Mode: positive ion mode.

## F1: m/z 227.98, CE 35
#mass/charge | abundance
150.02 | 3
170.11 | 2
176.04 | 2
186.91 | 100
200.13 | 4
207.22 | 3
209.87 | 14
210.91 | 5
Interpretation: Reads as inorganic or metal-containing ion. Elutes at 507 s.

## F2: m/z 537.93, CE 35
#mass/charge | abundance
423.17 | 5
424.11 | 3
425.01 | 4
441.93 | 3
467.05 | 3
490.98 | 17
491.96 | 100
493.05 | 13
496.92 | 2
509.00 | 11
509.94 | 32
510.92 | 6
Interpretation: Reads as inorganic or metal-containing ion. Elutes at 569 s.

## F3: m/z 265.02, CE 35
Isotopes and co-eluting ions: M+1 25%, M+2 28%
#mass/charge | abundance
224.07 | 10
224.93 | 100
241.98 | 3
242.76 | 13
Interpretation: Reads as inorganic or metal-containing ion. Elutes at 554 s.

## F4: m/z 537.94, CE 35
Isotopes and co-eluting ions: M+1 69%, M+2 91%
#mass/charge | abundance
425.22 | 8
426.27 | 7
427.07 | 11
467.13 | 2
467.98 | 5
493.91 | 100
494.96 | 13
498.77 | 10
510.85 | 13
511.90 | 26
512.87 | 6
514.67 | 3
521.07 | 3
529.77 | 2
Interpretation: Reads as inorganic or metal-containing ion. Elutes at 572 s.

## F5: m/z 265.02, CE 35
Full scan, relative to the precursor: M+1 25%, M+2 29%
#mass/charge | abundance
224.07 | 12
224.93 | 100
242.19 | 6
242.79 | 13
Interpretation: Reads as inorganic or metal-containing ion. Elutes at 582 s.

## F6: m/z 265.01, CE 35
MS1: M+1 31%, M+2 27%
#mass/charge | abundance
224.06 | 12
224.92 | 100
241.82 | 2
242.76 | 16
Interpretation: Reads as inorganic or metal-containing ion. Elutes at 556 s.

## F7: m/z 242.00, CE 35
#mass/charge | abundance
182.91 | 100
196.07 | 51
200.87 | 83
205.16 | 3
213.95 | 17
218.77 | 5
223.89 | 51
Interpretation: Reads as inorganic or metal-containing ion. Elutes at 592 s.

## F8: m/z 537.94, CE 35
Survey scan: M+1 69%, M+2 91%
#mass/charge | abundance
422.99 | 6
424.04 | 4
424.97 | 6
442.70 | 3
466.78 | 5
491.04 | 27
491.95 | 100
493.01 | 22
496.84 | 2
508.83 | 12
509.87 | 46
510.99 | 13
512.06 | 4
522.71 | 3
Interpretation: Reads as inorganic or metal-containing ion. Elutes at 572 s.

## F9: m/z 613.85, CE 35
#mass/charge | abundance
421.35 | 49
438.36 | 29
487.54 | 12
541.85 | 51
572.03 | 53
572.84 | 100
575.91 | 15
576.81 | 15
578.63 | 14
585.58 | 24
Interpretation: Reads as inorganic or metal-containing ion. Elutes at 535 s.

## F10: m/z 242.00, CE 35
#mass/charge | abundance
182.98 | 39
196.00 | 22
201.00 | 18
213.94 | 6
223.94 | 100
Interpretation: Reads as inorganic or metal-containing ion. Elutes at 557 s.

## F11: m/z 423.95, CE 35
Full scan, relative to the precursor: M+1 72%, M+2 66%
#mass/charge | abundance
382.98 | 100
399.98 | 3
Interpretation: Reads as inorganic or metal-containing ion. Elutes at 561 s.

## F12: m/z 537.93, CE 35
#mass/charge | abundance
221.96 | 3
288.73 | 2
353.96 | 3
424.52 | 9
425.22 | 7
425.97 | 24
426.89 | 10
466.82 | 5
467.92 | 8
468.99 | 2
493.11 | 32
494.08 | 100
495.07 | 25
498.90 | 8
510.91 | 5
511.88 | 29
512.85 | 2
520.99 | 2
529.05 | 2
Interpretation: Reads as inorganic or metal-containing ion. A better scan would help confirm this. Elutes at 569 s.

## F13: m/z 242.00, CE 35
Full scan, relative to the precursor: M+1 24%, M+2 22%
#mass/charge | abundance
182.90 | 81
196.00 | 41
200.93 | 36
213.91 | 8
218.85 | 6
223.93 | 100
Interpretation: Reads as inorganic or metal-containing ion. Elutes at 561 s.

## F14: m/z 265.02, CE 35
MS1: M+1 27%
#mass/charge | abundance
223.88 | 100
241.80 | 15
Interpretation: Reads as inorganic or metal-containing ion. Elutes at 549 s.

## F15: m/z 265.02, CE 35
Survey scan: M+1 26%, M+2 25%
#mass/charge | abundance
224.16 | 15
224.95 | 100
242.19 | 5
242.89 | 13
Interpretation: Reads as inorganic or metal-containing ion. Elutes at 585 s.

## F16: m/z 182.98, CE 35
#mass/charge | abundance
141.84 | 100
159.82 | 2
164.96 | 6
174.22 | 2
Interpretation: Reads as inorganic or metal-containing ion. Elutes at 494 s.

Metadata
Listed for the study as a whole: food metagenome, blank sample
Acquired on: LTQ-FT (Thermo Fisher Scientific)
Sample metadata: organism: food metagenome; food: Bread
Study: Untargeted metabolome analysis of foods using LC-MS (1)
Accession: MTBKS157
